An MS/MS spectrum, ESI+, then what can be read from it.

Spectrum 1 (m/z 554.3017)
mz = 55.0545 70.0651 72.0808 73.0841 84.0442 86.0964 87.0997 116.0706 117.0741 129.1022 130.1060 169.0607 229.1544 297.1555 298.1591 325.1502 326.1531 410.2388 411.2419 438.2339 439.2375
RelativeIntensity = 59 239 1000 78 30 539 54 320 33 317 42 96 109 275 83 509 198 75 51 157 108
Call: Best ion formula, uncertain: C25H41N6O8+. What was isolated is the M+1 isotope of that ion. Retention 4.4 min.

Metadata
Organism or sample type: Homo sapiens
Instrument: Q Exactive
Sample: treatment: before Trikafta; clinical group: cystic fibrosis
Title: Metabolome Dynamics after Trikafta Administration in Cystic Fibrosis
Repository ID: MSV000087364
